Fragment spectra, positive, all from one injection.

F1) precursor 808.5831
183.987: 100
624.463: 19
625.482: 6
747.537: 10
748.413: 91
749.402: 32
Composition C46H83NO8P+; not identified further. This scan alone may not settle the call. Some main peaks are unassigned, so the spectrum may be mixed. Retention 19.8 min.

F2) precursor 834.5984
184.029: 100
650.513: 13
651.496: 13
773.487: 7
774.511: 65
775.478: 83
Best ion formula, uncertain: C48H85NO8P+. This scan alone may not settle the call. Some main peaks are unassigned, so the spectrum may be mixed. Retention 19.8 min.

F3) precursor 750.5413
361.184: 25
364.172: 9
387.205: 5
390.195: 100 C22H31O4P+•
732.430: 13
Composition C43H77NO7P+; not identified further. Likely class: Glycerophospholipids. This scan alone may not settle the call. (p = 0.94). Retention 20.4 min.

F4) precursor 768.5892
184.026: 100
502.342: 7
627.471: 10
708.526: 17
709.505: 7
Best ion formula, uncertain: C44H83NO7P+. This scan alone may not settle the call. Retention 20.3 min.

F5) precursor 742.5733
184.037: 100 C4H11NO5P+
502.327: 11
601.534: 16
Probably PC O-34:3, C42H80NO7P, as [M+H]+. (p = 0.82). Retention 20.1 min.

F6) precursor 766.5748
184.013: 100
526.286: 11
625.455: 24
Probably PC 36:3, C44H82NO8P, as [M+H-H2O]+. This scan alone may not settle the call. (p = 0.75). Retention 19.7 min.

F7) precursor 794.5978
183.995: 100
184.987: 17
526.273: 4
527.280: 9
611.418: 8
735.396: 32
Best ion formula, uncertain: C46H83NO7P+. The selected precursor is its M+2 isotope peak. (p = 0.52). Retention 19.9 min.

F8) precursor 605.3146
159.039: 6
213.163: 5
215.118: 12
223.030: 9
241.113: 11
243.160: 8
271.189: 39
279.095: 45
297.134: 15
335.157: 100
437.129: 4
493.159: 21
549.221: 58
Composition C33H51O6P2+; not identified further. This scan alone may not settle the call. Retention 20.2 min.

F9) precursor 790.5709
146.982: 12 C2H5NaO4P+
585.525: 15 C39H69O3+
607.507: 32
731.500: 100 C41H73NaO7P+ loss of C3H9N
790.573: 21 precursor
Likely formula C44H82NO7P ([M+Na]+, ion C44H82NNaO7P+). Likely class: Glycerophospholipids. (p = 0.77). Retention 20.0 min.

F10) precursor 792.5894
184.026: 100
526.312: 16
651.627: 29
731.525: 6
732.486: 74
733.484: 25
Best ion formula, uncertain: C46H83NO7P+. Some main peaks are unassigned, so the spectrum may be mixed. Retention 20.2 min.

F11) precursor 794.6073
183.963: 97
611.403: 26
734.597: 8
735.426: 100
Composition C46H85NO7P+; not identified further. This scan alone may not settle the call. Retention 20.0 min.

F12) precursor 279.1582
149.023: 100 C8H5O3+
223.052: 23
Tentatively Dibutyl phthalate, CCCCOC(=O)c1ccccc1C(=O)OCCCC or a related isomer (C16H22O4, [M+H]+). Likely class: Benzene and substituted derivatives. (p = 0.59). Retention 20.2 min.
Possible structures for C16H22O4 [M+H]+ (probability): 0.59 Dibutyl phthalate, CCCCOC(=O)c1ccccc1C(=O)OCCCC | 0.09 Diisobutyl phthalate, CC(C)COC(=O)c1ccccc1C(=O)OCC(C)C | 0.04 Octyl hydrogen phthalate, CCCCCCCCOC(=O)c1ccccc1C(=O)O | 0.28 something else

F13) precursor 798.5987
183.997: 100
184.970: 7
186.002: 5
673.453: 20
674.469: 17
Best ion formula, uncertain: C45H85NO8P+. This scan alone may not settle the call. Some main peaks are unassigned, so the spectrum may be mixed. Retention 20.2 min.

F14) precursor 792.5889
184.031: 100
651.530: 13 C36H76O7P+
732.444: 19
733.486: 10
Probably PC 38:4, C46H84NO8P, as [M+H-H2O]+. (p = 0.81). Retention 19.5 min.

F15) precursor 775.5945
146.982: 100
184.074: 7 C5H15NO4P+
474.298: 6 C24H45NO6P+
570.548: 52
592.530: 72 C37H70NO4+
716.523: 23 C39H75NO8P+ loss of C3H9N
775.597: 9 precursor
Best ion formula, uncertain: C42H84N2O8P+. This scan alone may not settle the call. (p = 0.74). Retention 19.5 min.

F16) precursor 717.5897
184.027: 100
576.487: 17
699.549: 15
Best ion formula, uncertain: C40H82N2O6P+. Retention 19.4 min.

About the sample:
MS platform: LTQ Velos ETD
Sample: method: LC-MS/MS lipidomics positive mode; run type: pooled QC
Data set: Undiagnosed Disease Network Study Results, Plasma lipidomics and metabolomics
